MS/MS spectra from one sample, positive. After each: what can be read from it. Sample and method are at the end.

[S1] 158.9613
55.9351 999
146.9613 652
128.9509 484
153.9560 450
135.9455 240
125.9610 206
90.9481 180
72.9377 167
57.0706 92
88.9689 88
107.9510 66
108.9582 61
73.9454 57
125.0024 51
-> Likely inorganic or metal-containing ion. Estimated probability 0.80. Elutes at 0.1 min.

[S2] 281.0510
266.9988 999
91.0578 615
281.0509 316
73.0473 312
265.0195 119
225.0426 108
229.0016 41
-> Likely siloxane background ion. Estimated probability 0.95. Elutes at 0.1 min.

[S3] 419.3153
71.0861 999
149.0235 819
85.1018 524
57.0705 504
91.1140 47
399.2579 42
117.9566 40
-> C26H43O4+; most likely C26H42O4 as [M+H]+. No structure assigned. Class: Benzene and substituted derivatives. Estimated probability 0.98. Elutes at 0.0 min.
Annotated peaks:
- 57.0705: C4H9+
- 71.0861: C5H11+
- 85.1018: C6H13+
- 149.0235: C8H5O3+
Ranked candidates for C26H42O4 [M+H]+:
- Diisononyl phthalate, CC(C)CCCCCCOC(=O)c1ccccc1C(=O)OCCCCCCC(C)C 30%
- Bis(3,5,5-trimethylhexyl) phthalate, CC(CCOC(=O)c1ccccc1C(=O)OCCC(C)CC(C)(C)C)CC(C)(C)C 5%
- bis(2,4-dimethylheptyl) benzene-1,2-dicarboxylate, CCCC(C)CC(C)COC(=O)c1ccccc1C(=O)OCC(C)CC(C)CCC 3%
- something else 62%

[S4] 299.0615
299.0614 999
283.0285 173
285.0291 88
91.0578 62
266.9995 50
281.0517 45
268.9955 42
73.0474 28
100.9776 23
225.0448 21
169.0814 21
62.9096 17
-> Likely metal adduct ion. Estimated probability 0.52. Elutes at 0.2 min.

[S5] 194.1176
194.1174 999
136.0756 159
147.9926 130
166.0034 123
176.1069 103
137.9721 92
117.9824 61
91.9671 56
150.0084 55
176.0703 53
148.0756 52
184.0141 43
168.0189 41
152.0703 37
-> Ion formula probably C11H16NO2+. Elutes at 0.3 min.

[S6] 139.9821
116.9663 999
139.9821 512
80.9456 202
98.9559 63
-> Likely inorganic or metal-containing ion. Estimated probability 0.80. Elutes at 0.2 min.

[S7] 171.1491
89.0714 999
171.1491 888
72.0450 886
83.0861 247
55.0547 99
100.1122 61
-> C9H19N2O+; most likely C9H18N2O as [M+H]+. No structure assigned. Estimated probability 0.90. Elutes at 0.1 min.
Annotated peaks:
- 55.0547: C4H7+
- 72.0450: C3H6NO+
- 83.0861: C6H11+
- 89.0714: C3H9N2O+
- 100.1122: C6H14N+
- 171.1491: C9H19N2O+ (precursor)
Ranked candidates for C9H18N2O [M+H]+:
- 3-Cyclohexyl-1,1-dimethylurea, CN(C)C(=O)NC1CCCCC1 28%
- something else 72%

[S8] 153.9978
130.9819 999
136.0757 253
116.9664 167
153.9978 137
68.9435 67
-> Likely inorganic or metal-containing ion. Estimated probability 0.80. Elutes at 0.2 min.

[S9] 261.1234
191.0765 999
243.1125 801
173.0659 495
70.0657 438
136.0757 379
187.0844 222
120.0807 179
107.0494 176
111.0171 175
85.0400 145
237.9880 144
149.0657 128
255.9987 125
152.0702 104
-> Precursor loses H2O to 243.1125. Fragments with one fitting formula: 136.0757 C8H10NO+, 120.0807 C8H10N+, 107.0494 C7H7O+, 85.0400 C3H5N2O+, 70.0657 C4H8N+. Commonly read as 136.0757 (tyrosine immonium), 120.0807 (phenylalanine immonium), 70.0657 (proline immonium), though other structures fit. Elutes at 0.3 min.

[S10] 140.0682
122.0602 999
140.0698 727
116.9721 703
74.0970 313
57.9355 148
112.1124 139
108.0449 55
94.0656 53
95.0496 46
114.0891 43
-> Not annotated. Elutes at 0.3 min.

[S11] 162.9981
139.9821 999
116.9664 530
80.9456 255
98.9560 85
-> Likely inorganic or metal-containing ion. Estimated probability 0.80. Elutes at 0.2 min.

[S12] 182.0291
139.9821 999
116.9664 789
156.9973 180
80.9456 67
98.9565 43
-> Likely inorganic or metal-containing ion. Estimated probability 0.80. Elutes at 0.1 min.

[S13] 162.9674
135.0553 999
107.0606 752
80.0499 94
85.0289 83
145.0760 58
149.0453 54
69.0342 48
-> Likely inorganic or metal-containing ion. A better scan would help confirm this. Estimated probability 0.78. Elutes at 0.3 min.

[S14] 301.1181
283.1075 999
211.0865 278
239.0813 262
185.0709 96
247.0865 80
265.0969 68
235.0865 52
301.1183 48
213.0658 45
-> Tentatively 3,4,5-trihydroxy-1-(9H-pyrido[3,4-b]indol-1-yl)pentan-1-one, O=C(CC(O)C(O)CO)c1nccc2c1[nH]c1ccccc12 (C16H16N2O4, [M+H]+). Class: Harmala alkaloids. Estimated probability 0.64. Elutes at 0.3 min.
Annotated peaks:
- 185.0709: C11H9N2O+
- 211.0865: C13H11N2O+
- 213.0658: C12H9N2O2+
- 235.0865: C15H11N2O+
- 239.0813: C14H11N2O2+
- 247.0865: C16H11N2O+
- 265.0969: C16H13N2O2+
- 283.1075: C16H15N2O3+
- 301.1183: C16H17N2O4+ (precursor)
Ranked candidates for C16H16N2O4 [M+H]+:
- 3,4,5-trihydroxy-1-(9H-pyrido[3,4-b]indol-1-yl)pentan-1-one, O=C(CC(O)C(O)CO)c1nccc2c1[nH]c1ccccc12 64%
- 3,4,5-trihydroxy-2-(9H-pyrido[3,4-b]indol-1-yl)pentanal, O=CC(c1nccc2c1[nH]c1ccccc12)C(O)C(O)CO 3%
- something else 33%

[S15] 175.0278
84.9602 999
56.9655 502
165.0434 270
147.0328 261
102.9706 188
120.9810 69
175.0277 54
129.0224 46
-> Reads as calcium adduct ion (CaC5H11O4+). Estimated probability 0.69. Elutes at 0.3 min.

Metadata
Organisms in the study include: Botrytis cinerea, Bacillus subtilis
Instrument: Q Exactive HF
This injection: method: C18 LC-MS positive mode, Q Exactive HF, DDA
Study: Botrytis-Bacillus - Interaction
Tags: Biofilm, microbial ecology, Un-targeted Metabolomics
